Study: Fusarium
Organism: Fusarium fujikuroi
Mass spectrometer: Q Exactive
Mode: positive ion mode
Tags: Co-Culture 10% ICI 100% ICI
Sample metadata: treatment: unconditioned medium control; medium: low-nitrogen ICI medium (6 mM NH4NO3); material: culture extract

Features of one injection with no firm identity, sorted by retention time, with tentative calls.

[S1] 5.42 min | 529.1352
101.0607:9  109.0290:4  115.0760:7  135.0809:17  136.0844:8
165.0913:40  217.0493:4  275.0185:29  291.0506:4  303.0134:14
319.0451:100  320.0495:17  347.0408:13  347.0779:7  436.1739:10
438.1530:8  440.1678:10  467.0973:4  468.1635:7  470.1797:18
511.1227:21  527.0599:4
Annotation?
Small ions: 135.0809 C9H11O+, 115.0760 C6H11O2+, 101.0607 C5H9O2+. No formula scored well. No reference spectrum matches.

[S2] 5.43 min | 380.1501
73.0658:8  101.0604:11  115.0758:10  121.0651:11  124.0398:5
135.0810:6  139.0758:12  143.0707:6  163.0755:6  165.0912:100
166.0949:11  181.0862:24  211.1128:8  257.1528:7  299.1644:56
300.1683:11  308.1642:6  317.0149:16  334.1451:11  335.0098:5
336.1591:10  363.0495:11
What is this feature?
Neutral losses: CH2O2 to 334.1451. Small ions: 143.0707 C7H11O3+, 135.0810 C9H11O+, 124.0398 C6H6NO2+, 121.0651 C8H9O+, 115.0758 C6H11O2+, 101.0604 C5H9O2+, 73.0658 C4H9O+. No formula scored well. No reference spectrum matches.

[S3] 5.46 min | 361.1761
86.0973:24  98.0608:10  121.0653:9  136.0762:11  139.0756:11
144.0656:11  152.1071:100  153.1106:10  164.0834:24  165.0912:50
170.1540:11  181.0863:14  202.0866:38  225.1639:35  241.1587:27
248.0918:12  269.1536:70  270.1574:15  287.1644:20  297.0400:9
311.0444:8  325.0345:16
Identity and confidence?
Tentative formulas, best first: C19H25N2O5+ 0.52. If right, neutral C19H24N2O5, [M+H]+. Under C19H25N2O5+: peaks explained: 287.1644 C18H23O3+, 269.1536 C18H21O2+, 248.0918 C13H14NO4+, 241.1587 C17H21O+, 225.1639 C17H21+, 202.0866 C12H12NO2+, 181.0863 C10H13O3+, 170.1540 C10H20NO+, 165.0912 C10H13O2+, 152.1071 C9H14NO+, 144.0656 C6H10NO3+, 139.0756 C8H11O2+, 136.0762 C8H10NO+, 121.0653 C8H9O+, 98.0608 C5H8NO+, 86.0973 C5H12N+. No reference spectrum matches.

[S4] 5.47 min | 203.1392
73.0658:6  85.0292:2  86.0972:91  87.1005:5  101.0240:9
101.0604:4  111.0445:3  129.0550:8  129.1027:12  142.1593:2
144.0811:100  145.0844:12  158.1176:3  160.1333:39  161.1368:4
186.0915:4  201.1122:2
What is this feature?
Ion formula C9H19N2O3+; adduct and structure open. Likely class: Carboxylic acids and derivatives.
Assigned peaks: 160.1333 = C8H18NO2+ (HNCO lost); 129.1027 = C6H13N2O+ (C3H6O2 lost); 129.0550 = C6H9O3+ (C3H10N2 lost); 101.0604 = C5H9O2+ (C4H10N2O lost); 101.0240 = C4H5O3+ (C5H14N2 lost); 86.0972 = C5H12N+ (C4H7NO3 lost); 73.0658 = C4H9O+ (C5H10N2O2 lost)
Ranked candidates for C9H18N2O3 [M+H]+: 7% Leu-ala, CC(C)CC(N)C(=O)NC(C)C(=O)O; 5% Ala-Ile, CCC(C)C(NC(=O)C(C)N)C(=O)O; 3% Ala-Leu, CC(C)CC(NC(=O)C(C)N)C(=O)O; 85% not listed

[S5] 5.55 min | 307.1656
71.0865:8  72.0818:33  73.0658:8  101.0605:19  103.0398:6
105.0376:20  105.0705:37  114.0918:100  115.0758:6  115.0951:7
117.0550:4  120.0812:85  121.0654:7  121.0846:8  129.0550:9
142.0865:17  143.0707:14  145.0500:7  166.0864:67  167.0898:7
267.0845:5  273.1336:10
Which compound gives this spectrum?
[M+H]+ of C16H22N2O4; a weak lead is Acetyl-valyl-phenylalanine, CC(=O)NC(C(=O)NC(Cc1ccccc1)C(=O)O)C(C)C or something close to it. Likely class: Carboxylic acids and derivatives.
Assigned peaks: 166.0864 = C9H12NO2+ (C7H11NO2 lost); 145.0500 = C6H9O4+ (C10H14N2 lost); 143.0707 = C7H11O3+ (C9H12N2O lost); 142.0865 = C7H12NO2+ (C9H11NO2 lost); 129.0550 = C6H9O3+ (C10H14N2O lost); 121.0654 = C8H9O+ (C8H14N2O3 lost); 120.0812 = C8H10N+ (C8H13NO4 lost); 117.0550 = C5H9O3+ (C11H14N2O lost); 115.0758 = C6H11O2+ (C10H12N2O2 lost); 114.0918 = C6H12NO+ (C10H11NO3 lost); 105.0705 = C8H9+; 103.0398 = C4H7O3+; 101.0605 = C5H9O2+; 73.0658 = C4H9O+; 72.0818 = C4H10N+; 71.0865 = C5H11+
Ranked candidates for C16H22N2O4 [M+H]+: 23% Acetyl-valyl-phenylalanine, CC(=O)NC(C(=O)NC(Cc1ccccc1)C(=O)O)C(C)C; 77% not listed

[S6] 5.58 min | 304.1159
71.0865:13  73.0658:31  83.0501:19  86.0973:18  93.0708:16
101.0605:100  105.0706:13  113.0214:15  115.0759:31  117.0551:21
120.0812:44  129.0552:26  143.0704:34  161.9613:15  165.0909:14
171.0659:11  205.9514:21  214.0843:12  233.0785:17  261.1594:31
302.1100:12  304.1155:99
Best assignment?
Ion formula probably C14H19NNaO5+. Another ion of the same compound would help confirm this.
Assigned peaks: 233.0785 = C11H14NaO4+ (C3H5NO lost); 214.0843 = C11H13NNaO2+ (C3H6O3 lost); 171.0659 = C8H11O4+ (C6H8NNaO lost); 165.0909 = C10H13O2+ (C4H6NNaO3 lost); 143.0704 = C7H11O3+ (C7H8NNaO2 lost); 129.0552 = C6H9O3+ (C8H10NNaO2 lost); 120.0812 = C8H10N+ (C6H9NaO5 lost); 117.0551 = C5H9O3+ (C9H10NNaO2 lost); 115.0759 = C6H11O2+ (C8H8NNaO3 lost); 113.0214 = C3H6NaO3+ (C11H13NO2 lost); 105.0706 = C8H9+ (C6H10NNaO5 lost); 101.0605 = C5H9O2+; 93.0708 = C7H9+; 86.0973 = C5H12N+; 83.0501 = C5H7O+; 73.0658 = C4H9O+; 71.0865 = C5H11+

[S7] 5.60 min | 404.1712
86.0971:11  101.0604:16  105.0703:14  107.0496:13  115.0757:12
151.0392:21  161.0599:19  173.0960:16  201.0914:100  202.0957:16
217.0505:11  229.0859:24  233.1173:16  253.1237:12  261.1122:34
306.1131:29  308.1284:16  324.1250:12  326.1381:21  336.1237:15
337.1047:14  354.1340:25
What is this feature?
Probably not a sample metabolite as such: calcium adduct ion, CaC15H30N3O7+.

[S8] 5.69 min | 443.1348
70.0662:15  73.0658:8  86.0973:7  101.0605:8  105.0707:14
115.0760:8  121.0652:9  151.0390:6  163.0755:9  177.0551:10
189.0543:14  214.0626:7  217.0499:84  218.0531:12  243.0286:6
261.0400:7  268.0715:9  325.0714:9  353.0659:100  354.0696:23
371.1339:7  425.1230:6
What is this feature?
Small ions: 121.0652 C8H9O+, 115.0760 C6H11O2+, 105.0707 C8H9+, 101.0605 C5H9O2+, 86.0973 C5H12N+, 73.0658 C4H9O+. No formula scored well. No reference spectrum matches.
